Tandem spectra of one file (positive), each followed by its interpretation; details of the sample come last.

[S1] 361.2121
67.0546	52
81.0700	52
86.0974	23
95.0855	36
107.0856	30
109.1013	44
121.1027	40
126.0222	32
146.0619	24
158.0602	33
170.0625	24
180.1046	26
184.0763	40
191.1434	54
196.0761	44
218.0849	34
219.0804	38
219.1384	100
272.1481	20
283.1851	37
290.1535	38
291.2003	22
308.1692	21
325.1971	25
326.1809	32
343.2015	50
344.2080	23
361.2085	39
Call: Neutral losses: H2O to 343.2015. Tentative formulas, best first: C20H29N2O4+ (69% of fragment height). The first would be C20H28N2O4 as [M+H]+. Assuming C20H29N2O4+: main product ions: 343.2015 C20H27N2O3+, 290.1535 C20H20NO+, 219.1384 C14H19O2+, 196.0761 C13H10NO+, 191.1434 C13H19O+, 184.0763 C12H10NO+, 158.0602 C10H8NO+, 109.1013 C8H13+, 107.0856 C8H11+, 95.0855 C7H11+, 86.0974 C5H12N+, 81.0700 C6H9+, 67.0546 C5H7+. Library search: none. tR 3.0 min.

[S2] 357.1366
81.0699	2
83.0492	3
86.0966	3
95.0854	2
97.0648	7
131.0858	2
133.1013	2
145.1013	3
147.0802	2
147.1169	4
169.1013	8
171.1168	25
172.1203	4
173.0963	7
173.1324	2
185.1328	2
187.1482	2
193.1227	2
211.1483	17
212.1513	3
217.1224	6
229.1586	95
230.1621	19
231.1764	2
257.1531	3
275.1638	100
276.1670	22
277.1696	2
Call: Fragments with one fitting formula: 171.1168 C13H15+, 169.1013 C13H13+. No confident formula. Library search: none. tR 3.1 min.

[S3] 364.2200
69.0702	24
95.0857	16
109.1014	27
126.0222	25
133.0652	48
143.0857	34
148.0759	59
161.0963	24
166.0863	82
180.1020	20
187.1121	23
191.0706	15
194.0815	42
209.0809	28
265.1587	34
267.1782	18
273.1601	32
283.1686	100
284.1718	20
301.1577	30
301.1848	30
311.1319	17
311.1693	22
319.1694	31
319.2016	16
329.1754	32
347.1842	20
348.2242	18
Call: Probably not a sample metabolite as such: calcium adduct ion, CaC16H38NO3S+. tR 3.1 min.

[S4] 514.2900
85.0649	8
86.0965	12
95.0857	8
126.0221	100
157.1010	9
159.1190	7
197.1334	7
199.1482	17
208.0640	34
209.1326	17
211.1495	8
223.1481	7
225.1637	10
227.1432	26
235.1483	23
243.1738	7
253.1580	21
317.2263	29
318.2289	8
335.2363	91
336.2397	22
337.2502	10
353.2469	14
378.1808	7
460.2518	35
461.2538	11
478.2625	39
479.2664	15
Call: Fragments with one fitting formula: 157.1010 C12H13+, 95.0857 C7H11+, 86.0965 C5H12N+. No confident formula. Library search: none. tR 3.1 min.

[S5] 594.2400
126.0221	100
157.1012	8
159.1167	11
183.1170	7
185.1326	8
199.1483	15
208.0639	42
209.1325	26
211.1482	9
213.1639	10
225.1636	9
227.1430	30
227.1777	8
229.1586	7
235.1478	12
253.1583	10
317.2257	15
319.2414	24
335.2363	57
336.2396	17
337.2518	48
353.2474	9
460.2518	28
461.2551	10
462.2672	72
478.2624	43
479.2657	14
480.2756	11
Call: Best ion formula, uncertain: C26H44NO10S2+. Likely class: Steroids and steroid derivatives. tR 3.2 min.
Annotated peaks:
m/z 478.2624 C22H40NO10+ loss of C4H4S2
m/z 462.2672 C22H40NO9+ loss of C4H4OS2
m/z 460.2518 C22H38NO9+ loss of C4H6OS2
m/z 353.2474 C24H33O2+
m/z 337.2518 C24H33O+
m/z 335.2363 C24H31O+
m/z 319.2414 C24H31+
m/z 317.2257 C24H29+
m/z 253.1583 C18H21O+
m/z 235.1478 C18H19+
m/z 229.1586 C16H21O+
m/z 227.1430 C16H19O+
m/z 225.1636 C17H21+
m/z 213.1639 C16H21+
m/z 211.1482 C16H19+
m/z 209.1325 C16H17+
m/z 208.0639 C7H14NO4S+
m/z 199.1483 C15H19+
m/z 185.1326 C14H17+
m/z 183.1170 C14H15+
m/z 159.1167 C12H15+
m/z 157.1012 C12H13+
m/z 126.0221 C2H8NO3S+
Ranked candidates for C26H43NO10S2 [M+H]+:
0.30 CC(CCC(=O)NCCS(=O)(=O)O)C1CCC2C3C(O)C=C4CC(OS(=O)(=O)O)CCC4(C)C3CC(O)C12C
0.70 other

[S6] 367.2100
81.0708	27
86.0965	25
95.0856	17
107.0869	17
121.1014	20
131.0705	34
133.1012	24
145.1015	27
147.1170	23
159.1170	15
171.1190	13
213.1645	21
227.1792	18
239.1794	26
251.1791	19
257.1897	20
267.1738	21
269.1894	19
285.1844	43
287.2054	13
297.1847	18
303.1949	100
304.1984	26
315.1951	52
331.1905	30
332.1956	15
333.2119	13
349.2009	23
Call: Neutral losses: H2O to 349.2009, 2 H2O to 331.1905, CH2O2 + H2O to 303.1949. Fragments with one fitting formula: 159.1170 C12H15+, 147.1170 C11H15+, 145.1015 C11H13+, 133.1012 C10H13+, 121.1014 C9H13+, 95.0856 C7H11+, 86.0965 C5H12N+, 81.0708 C6H9+. No confident formula. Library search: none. tR 3.2 min.

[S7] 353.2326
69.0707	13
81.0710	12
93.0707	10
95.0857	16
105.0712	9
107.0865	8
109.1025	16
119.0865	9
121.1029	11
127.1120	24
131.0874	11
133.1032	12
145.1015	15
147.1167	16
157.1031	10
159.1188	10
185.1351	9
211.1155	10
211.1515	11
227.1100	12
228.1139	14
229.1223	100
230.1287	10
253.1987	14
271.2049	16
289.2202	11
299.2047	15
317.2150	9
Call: Ion formula C20H33O5+; adduct and structure open. This scan alone may not settle the call. Some main peaks are unassigned, so the spectrum may be mixed. tR 3.2 min.

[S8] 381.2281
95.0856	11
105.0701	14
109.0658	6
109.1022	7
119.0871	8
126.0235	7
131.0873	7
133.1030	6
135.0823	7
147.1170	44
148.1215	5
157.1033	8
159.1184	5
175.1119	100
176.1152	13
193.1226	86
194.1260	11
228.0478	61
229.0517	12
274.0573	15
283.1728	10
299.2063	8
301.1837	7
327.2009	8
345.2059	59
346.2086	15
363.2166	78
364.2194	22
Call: Likely formula C21H32O6 ([M+H]+, ion C21H33O6+). tR 3.2 min.
Annotated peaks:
m/z 363.2166 C21H31O5+ loss of H2O
m/z 345.2059 C21H29O4+ loss of 2 H2O
m/z 193.1226 C12H17O2+ loss of C9H16O4
m/z 175.1119 C12H15O+
m/z 147.1170 C11H15+
m/z 109.1022 C8H13+
m/z 109.0658 C7H9O+
m/z 105.0701 C8H9+
m/z 95.0856 C7H11+

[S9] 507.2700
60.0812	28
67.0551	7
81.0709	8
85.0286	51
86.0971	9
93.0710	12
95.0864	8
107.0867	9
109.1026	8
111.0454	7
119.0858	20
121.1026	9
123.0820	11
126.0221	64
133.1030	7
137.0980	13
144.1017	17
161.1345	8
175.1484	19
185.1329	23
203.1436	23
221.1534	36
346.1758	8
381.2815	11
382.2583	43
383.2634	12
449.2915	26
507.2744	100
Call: Likely formula C23H42N2O8S ([M+H]+, ion C23H43N2O8S+). tR 3.2 min.
Annotated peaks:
m/z 507.2744 precursor
m/z 382.2583 C21H36NO5+ loss of C2H7NO3S
m/z 221.1534 C14H21O2+
m/z 203.1436 C14H19O+
m/z 185.1329 C14H17+
m/z 175.1484 C13H19+
m/z 144.1017 C7H14NO2+
m/z 126.0221 C2H8NO3S+
m/z 119.0858 C9H11+
m/z 95.0864 C7H11+
m/z 86.0971 C5H12N+
m/z 85.0286 C4H5O2+
m/z 81.0709 C6H9+
m/z 67.0551 C5H7+
m/z 60.0812 C3H10N+
Ranked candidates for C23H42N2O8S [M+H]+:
0.11 C[N+](C)(C)CC(CC(=O)[O-])OC(=O)CCCCCCCC=CCCCC(=O)NCCS(=O)(=O)O (in silico)
0.89 other

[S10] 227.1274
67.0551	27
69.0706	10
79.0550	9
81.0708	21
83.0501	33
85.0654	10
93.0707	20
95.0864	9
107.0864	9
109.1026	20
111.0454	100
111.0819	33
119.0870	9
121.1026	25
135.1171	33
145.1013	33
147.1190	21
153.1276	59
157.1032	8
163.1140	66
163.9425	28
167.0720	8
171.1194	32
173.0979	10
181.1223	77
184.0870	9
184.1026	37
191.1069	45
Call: Likely formula C12H18O4 ([M+H]+, ion C12H19O4+). tR 3.1 min.

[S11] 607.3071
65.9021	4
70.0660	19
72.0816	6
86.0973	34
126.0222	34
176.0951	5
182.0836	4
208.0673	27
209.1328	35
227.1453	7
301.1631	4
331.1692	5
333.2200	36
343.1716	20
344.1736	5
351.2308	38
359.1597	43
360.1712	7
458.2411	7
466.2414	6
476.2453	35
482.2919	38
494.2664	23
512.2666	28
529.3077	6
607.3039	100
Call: Fragments with one fitting formula: 86.0973 C5H12N+, 72.0816 C4H10N+, 70.0660 C4H8N+. No confident formula. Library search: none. tR 3.1 min.

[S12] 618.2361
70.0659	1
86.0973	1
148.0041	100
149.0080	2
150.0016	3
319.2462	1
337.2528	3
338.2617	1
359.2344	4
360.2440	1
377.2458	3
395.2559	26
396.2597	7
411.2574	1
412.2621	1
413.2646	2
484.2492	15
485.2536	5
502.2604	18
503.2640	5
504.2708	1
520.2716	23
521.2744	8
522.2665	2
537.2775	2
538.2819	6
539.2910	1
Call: [M+Na]+ of C26H45NO10S2; a weak lead is 3-Sulfocholyltaurine, CC(CCC(=O)NCCS(=O)(=O)O)C1CCC2C3C(O)CC4CC(OS(=O)(=O)O)CCC4(C)C3CC(O)C12C or something close to it. Likely class: Steroids and steroid derivatives. tR 3.2 min.
Annotated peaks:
m/z 538.2819 C26H45NNaO7S+ loss of SO3
m/z 520.2716 C26H43NNaO6S+ loss of H2O4S
m/z 148.0041 C2H7NNaO3S+
Ranked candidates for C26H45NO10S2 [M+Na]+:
0.14 3-Sulfocholyltaurine, CC(CCC(=O)NCCS(=O)(=O)O)C1CCC2C3C(O)CC4CC(OS(=O)(=O)O)CCC4(C)C3CC(O)C12C
0.09 CC(CCC(=O)NCCS(=O)(=O)O)C1CCC2C3C(OS(=O)(=O)O)CC4CC(O)CCC4(C)C3CC(O)C12C
0.07 CC(CCC(=O)NCCS(=O)(=O)O)C1CCC2C3C(OS(=O)(=O)O)C(O)C4CC(O)CCC4(C)C3CCC12C
0.70 other

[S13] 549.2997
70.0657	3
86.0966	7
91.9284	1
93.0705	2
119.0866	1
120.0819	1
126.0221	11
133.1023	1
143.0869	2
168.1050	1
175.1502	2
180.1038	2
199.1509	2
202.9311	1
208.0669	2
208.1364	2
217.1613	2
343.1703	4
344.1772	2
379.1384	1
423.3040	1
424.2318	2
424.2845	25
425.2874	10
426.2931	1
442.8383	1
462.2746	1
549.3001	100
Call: Fragments with one fitting formula: 93.0705 C7H9+, 86.0966 C5H12N+, 70.0657 C4H8N+. No confident formula. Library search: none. tR 3.2 min.

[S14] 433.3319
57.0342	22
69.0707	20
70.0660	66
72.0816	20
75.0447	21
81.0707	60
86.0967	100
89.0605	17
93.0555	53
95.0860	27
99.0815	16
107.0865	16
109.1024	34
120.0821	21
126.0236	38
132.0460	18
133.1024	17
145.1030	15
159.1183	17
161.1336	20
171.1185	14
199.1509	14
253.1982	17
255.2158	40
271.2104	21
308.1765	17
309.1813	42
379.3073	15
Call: Fragments with one fitting formula: 107.0865 C8H11+, 99.0815 C6H11O+, 95.0860 C7H11+, 93.0555 C3H9O3+, 89.0605 C4H9O2+, 86.0967 C5H12N+, 81.0707 C6H9+, 75.0447 C3H7O2+, 72.0816 C4H10N+, 70.0660 C4H8N+, 69.0707 C5H9+, 57.0342 C3H5O+. No confident formula. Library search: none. tR 3.1 min.

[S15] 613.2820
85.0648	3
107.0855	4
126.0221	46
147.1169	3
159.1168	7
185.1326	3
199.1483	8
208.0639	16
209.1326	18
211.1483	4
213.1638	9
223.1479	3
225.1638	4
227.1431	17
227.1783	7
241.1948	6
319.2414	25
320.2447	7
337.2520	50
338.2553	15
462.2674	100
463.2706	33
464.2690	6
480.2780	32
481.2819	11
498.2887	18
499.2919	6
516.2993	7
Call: [M+NH4]+ of C26H45NO10S2; a weak lead is 3-Sulfocholyltaurine, CC(CCC(=O)NCCS(=O)(=O)O)C1CCC2C3C(O)CC4CC(OS(=O)(=O)O)CCC4(C)C3CC(O)C12C or something close to it. Likely class: Steroids and steroid derivatives. tR 3.2 min.
Annotated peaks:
m/z 516.2993 C26H46NO7S+ loss of H3NO3S
m/z 480.2780 C22H42NO10+ loss of C4H7NS2
m/z 462.2674 C22H40NO9+ loss of C4H9NOS2
m/z 241.1948 C18H25+
m/z 227.1783 C17H23+
m/z 227.1431 C16H19O+
m/z 213.1638 C16H21+
m/z 208.0639 C7H14NO4S+
m/z 199.1483 C15H19+
m/z 159.1168 C12H15+
m/z 126.0221 C2H8NO3S+
Ranked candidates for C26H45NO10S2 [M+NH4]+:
0.28 3-Sulfocholyltaurine, CC(CCC(=O)NCCS(=O)(=O)O)C1CCC2C3C(O)CC4CC(OS(=O)(=O)O)CCC4(C)C3CC(O)C12C
0.14 CC(CCC(=O)NCCS(=O)(=O)O)C1CCC2C3C(OS(=O)(=O)O)CC4CC(O)CCC4(C)C3CC(O)C12C
0.03 CC(CCC(=O)NCCS(=O)(=O)O)C1CCC2C3C(O)CC4CC(O)CCC4(C)C3CC(OS(=O)(=O)O)C12C (in silico)
0.55 other

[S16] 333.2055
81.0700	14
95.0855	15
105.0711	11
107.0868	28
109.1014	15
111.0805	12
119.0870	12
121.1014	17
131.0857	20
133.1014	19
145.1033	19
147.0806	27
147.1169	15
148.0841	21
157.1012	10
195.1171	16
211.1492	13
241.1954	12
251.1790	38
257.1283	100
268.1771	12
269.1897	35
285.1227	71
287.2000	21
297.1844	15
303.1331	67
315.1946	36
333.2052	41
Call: Likely formula C20H28O4 ([M+H]+, ion C20H29O4+). tR 3.1 min.

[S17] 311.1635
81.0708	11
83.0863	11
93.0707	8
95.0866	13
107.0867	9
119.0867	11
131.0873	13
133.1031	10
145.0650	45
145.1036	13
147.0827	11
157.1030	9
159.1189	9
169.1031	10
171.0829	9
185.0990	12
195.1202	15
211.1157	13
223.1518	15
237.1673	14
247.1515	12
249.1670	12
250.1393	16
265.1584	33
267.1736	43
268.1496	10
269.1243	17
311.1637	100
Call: Neutral losses: CO2 to 267.1736, CH2O2 to 265.1584. Tentative formulas, best first: C20H23O3+ (37% of fragment height). Assuming C20H23O3+: main product ions: 267.1736 C19H23O+, 265.1584 C19H21O+, 145.0650 C10H9O+, 95.0866 C7H11+, 93.0707 C7H9+, 83.0863 C6H11+, 81.0708 C6H9+. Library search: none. tR 3.2 min.

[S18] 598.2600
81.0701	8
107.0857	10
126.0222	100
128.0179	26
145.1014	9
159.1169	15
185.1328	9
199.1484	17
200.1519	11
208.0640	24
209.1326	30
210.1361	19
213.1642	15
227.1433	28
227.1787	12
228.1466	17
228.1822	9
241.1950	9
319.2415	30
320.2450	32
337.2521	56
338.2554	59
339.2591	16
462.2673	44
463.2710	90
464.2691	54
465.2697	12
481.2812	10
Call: Likely formula C26H45NO10S2 ([M+H]+, ion C26H46NO10S2+). The selected precursor is its M+2 isotope peak. tR 3.2 min.

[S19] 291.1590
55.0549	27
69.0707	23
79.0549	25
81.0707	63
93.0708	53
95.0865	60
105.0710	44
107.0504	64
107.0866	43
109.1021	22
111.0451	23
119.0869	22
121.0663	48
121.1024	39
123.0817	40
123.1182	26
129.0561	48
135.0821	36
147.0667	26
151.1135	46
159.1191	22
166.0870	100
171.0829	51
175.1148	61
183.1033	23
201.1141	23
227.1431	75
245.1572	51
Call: Neutral losses: CH2O2 + H2O to 227.1431. Fragments with one fitting formula: 111.0451 C6H7O2+, 109.1021 C8H13+, 107.0866 C8H11+, 95.0865 C7H11+, 93.0708 C7H9+, 81.0707 C6H9+, 79.0549 C6H7+, 69.0707 C5H9+, 55.0549 C4H7+. No confident formula. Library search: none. tR 3.0 min.

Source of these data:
Species: Mus musculus
MS platform: Q Exactive
Preparation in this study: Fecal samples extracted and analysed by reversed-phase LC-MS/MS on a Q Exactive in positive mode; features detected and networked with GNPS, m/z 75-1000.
Sample metadata: medium: high-fat diet; time: age 13.5 weeks; genotype: Ldlr knockout; method: RPLC positive mode Q Exactive; health: obstructive sleep apnea model; material: feces; treatment: intermittent hypoxia and hypercapnia
Study: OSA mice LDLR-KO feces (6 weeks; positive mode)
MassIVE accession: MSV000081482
